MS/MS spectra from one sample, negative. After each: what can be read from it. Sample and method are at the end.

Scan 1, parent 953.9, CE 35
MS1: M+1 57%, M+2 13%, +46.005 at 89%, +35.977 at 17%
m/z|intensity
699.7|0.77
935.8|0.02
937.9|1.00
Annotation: Tentative composition C62H113O6-. This ion alone may not settle the call. tR 99.4 min.

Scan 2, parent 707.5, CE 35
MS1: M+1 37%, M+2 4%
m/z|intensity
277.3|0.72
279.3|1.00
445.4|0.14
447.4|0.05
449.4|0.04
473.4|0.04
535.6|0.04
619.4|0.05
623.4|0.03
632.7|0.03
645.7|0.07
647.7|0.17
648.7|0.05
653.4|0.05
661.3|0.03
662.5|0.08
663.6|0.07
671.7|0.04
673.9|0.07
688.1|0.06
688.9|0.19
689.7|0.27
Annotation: Tentative composition C40H68O8P-. This scan alone may not settle the call. tR 97.3 min.

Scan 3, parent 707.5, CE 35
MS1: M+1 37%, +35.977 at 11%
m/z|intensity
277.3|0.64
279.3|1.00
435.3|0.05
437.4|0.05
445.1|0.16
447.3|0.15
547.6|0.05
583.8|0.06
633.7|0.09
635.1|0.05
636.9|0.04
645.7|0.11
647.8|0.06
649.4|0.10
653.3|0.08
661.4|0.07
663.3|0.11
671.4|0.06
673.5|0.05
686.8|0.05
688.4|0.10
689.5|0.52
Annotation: Tentative composition C38H69NaO8P-. This ion alone may not settle the call. tR 99.3 min.

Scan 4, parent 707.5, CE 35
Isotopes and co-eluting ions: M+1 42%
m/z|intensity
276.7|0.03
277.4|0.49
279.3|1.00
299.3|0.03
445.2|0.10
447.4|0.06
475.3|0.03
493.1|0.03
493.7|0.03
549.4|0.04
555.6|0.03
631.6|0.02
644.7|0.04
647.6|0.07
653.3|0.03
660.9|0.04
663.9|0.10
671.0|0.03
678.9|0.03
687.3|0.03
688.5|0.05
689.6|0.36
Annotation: Tentative composition C40H68O8P-. This scan alone may not settle the call. tR 97.8 min.

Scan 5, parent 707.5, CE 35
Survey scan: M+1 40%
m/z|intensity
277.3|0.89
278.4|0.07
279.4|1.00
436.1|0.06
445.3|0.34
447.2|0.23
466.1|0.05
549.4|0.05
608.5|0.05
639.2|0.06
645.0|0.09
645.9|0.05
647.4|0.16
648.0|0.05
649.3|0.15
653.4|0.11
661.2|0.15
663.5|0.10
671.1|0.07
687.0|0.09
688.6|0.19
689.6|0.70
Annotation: Tentative composition C38H69NaO8P-. This ion alone may not settle the call. tR 98.7 min.

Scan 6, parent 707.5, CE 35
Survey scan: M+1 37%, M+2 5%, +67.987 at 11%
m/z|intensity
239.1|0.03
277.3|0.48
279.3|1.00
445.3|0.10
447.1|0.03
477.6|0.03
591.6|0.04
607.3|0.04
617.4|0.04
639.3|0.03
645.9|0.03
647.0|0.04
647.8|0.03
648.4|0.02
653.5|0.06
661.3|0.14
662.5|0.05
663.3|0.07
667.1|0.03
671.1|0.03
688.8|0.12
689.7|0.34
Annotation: Tentative composition C40H68O8P-. This scan alone may not settle the call. tR 98.3 min.

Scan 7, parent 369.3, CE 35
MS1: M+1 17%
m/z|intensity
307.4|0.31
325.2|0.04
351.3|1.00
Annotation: Ion formula C22H41O4-; adduct and structure open. This scan alone may not settle the call. tR 97.7 min.

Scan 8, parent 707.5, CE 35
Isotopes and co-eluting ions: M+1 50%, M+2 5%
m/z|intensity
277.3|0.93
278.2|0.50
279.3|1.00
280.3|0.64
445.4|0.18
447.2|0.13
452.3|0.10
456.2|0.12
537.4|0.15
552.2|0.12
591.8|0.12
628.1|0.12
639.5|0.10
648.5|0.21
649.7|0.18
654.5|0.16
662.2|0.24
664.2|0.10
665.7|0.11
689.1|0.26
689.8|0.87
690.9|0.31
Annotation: Tentative composition C40H68O8P-. This scan alone may not settle the call. tR 97.2 min.

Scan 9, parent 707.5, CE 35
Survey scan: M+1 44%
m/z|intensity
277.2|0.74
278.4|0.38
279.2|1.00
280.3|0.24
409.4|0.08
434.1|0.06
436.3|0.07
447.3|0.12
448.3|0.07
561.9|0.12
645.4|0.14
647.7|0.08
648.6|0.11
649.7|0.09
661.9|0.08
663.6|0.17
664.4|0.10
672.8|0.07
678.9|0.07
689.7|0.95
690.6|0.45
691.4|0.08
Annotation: Tentative composition C38H69NaO8P-. This ion alone may not settle the call. tR 98.9 min.

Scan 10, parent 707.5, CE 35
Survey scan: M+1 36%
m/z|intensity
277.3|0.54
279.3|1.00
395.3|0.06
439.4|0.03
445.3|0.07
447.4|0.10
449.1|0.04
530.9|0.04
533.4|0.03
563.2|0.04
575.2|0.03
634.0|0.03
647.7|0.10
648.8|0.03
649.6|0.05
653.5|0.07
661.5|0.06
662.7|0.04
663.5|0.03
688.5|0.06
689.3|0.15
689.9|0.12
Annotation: Tentative composition C38H69NaO8P-. This ion alone may not settle the call. tR 97.3 min.

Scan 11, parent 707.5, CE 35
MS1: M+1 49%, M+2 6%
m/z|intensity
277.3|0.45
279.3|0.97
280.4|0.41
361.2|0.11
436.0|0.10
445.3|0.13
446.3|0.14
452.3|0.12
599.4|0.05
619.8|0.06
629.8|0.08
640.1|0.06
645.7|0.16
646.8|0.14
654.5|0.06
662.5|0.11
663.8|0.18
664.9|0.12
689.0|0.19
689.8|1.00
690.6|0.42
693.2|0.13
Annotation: Tentative composition C40H68O8P-. This spectrum alone may not be enough to confirm it. tR 98.0 min.

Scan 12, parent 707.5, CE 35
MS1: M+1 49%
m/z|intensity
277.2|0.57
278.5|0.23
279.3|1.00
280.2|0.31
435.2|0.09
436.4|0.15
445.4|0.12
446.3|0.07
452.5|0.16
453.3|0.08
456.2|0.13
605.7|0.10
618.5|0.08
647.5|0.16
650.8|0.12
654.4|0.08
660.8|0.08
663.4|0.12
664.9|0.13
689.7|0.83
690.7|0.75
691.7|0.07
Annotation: Ion formula C38H69NaO8P-; adduct and structure open. This ion alone may not settle the call. tR 98.4 min.

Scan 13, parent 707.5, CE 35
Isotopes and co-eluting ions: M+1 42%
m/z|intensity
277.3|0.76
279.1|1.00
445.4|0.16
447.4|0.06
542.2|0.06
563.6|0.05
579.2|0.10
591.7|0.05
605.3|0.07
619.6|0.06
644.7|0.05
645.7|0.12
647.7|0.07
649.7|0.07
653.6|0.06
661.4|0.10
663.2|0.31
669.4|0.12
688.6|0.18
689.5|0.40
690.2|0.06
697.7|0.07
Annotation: Tentative composition C38H69NaO8P-. This ion alone may not settle the call. tR 99.2 min.

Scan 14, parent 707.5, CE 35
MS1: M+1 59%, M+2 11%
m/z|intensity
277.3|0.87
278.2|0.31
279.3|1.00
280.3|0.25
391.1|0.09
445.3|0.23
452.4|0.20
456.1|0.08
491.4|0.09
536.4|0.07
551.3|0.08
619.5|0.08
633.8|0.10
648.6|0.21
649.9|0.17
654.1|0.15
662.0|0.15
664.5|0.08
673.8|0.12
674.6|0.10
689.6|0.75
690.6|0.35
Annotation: Tentative composition C40H68O8P-. This scan alone may not settle the call. tR 98.3 min.

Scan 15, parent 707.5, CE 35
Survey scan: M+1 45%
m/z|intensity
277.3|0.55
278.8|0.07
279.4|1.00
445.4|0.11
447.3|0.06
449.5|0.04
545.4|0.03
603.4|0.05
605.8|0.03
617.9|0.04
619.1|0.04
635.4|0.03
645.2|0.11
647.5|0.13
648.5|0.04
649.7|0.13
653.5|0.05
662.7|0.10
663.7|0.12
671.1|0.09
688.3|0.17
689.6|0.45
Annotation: Tentative composition C38H69NaO8P-. This ion alone may not settle the call. tR 98.8 min.

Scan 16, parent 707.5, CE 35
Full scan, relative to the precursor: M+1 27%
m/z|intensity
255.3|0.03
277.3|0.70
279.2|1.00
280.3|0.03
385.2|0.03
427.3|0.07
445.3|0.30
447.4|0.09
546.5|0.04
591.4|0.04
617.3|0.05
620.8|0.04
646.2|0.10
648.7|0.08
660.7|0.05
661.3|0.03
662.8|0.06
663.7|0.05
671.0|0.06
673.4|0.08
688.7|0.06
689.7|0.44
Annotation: Tentative composition C40H68O8P-. This scan alone may not settle the call. tR 97.9 min.

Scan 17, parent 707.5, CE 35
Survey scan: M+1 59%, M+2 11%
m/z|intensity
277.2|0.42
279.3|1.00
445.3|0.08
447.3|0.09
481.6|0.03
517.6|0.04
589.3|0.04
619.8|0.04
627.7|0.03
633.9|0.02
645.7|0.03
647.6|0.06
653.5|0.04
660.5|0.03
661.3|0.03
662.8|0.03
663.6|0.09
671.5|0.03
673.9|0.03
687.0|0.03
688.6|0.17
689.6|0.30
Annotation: Tentative composition C40H68O8P-. This scan alone may not settle the call. tR 98.3 min.

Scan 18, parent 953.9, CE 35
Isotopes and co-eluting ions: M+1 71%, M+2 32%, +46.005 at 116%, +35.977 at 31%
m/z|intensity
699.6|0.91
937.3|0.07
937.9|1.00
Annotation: Tentative composition C62H113O6-. This ion alone may not settle the call. tR 99.5 min.

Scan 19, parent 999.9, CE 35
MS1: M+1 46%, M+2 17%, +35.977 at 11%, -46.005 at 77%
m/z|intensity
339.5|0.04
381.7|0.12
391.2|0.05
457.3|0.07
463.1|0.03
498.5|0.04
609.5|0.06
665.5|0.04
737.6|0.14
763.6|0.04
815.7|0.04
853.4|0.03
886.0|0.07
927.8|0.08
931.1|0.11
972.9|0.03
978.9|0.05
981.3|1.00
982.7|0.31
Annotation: Tentative composition C63H115O8-. This scan alone may not settle the call. tR 99.3 min.

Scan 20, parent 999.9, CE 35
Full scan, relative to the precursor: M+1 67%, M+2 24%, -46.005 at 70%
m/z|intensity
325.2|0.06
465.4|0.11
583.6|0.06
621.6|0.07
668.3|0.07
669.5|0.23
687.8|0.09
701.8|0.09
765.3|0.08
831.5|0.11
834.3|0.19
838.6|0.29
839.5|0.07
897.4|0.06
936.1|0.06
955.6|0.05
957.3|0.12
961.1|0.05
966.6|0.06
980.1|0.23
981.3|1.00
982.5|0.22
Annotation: Tentative composition C63H115O8-. This scan alone may not settle the call. tR 99.5 min.

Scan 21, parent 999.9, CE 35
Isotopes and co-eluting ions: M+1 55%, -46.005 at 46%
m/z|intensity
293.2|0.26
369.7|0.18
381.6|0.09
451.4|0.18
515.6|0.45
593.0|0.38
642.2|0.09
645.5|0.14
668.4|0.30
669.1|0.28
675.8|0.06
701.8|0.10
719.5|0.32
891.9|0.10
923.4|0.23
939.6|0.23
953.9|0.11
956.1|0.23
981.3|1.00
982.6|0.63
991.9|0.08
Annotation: Tentative composition C63H115O8-. This scan alone may not settle the call. tR 98.8 min.

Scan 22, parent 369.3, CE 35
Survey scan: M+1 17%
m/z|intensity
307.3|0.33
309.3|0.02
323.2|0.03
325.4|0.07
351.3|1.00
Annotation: Tentative composition C22H41O4-. This scan alone may not settle the call. tR 97.6 min.

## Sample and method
Instrument: LTQ-FT (Thermo Fisher Scientific)
Sample metadata: blank injection
Project: LC-MS analysis of parsley
Accession: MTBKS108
